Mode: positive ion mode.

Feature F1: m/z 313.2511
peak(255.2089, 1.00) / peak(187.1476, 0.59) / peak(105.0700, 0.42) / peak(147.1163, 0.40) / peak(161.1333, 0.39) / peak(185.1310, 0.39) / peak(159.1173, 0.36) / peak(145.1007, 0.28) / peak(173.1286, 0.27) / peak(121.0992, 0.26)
Ranked ion formulas (unconfirmed): C22H33O+ (87% of fragment height); C17H33N2O3+ (92% of fragment height). Assuming C22H33O+: main product ions: 255.2089 C19H27+, 187.1476 C14H19+, 185.1310 C14H17+, 161.1333 C12H17+, 159.1173 C12H15+, 147.1163 C11H15+, 145.1007 C11H13+, 121.0992 C9H13+, 105.0700 C8H9+. Eluted at 5.5 min.

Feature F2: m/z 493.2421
peak(317.2120, 1.00) <C20H29O3+ (loss of C6H8O6)> / peak(271.2057, 1.00) <C19H27O+> / peak(318.2176, 0.39) / peak(149.0958, 0.32) <C10H13O+> / peak(175.1119, 0.26) <C12H15O+> / peak(272.2070, 0.20) / peak(189.1185, 0.17) / peak(318.1830, 0.16) / peak(250.9418, 0.16) / peak(133.1021, 0.12) <C10H13+>
Ion formula probably C26H37O9+. Eluted at 3.5 min.

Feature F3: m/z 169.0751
peak(169.0755, 1.00) <C11H9N2+ precursor> / peak(115.0545, 0.13) <C9H7+ (loss of C2H2N2)> / peak(142.0631, 0.05) <C10H8N+ (loss of HCN)> / peak(116.0587, 0.04) / peak(140.0442, 0.01) / peak(142.0206, 0.01) / peak(115.0160, 0.01)
[M+H]+ of C11H8N2; best candidate, uncertain: Norharman, c1ccc2c(c1)[nH]c1cnccc12. Eluted at 3.8 min.
Possible structures for C11H8N2 [M+H]+ (probability): Norharman, c1ccc2c(c1)[nH]c1cnccc12 (0.52); 5-Carboline, c1ccc2c(c1)[nH]c1ccncc12 (0.04); something else (0.44)

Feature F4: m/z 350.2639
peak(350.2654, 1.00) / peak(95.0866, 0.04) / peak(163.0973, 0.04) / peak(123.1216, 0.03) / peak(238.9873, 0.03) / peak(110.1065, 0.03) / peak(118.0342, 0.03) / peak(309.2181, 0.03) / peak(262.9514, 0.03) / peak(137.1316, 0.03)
Ion formula probably C19H37NNaO3+. This ion alone may not settle the call. Eluted at 5.9 min.

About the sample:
Source given for the study: animalia
Instrument: maXis
Preparation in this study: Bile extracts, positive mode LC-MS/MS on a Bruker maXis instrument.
Method: positive mode LC-MS/MS, maXis
Material: bile
Study: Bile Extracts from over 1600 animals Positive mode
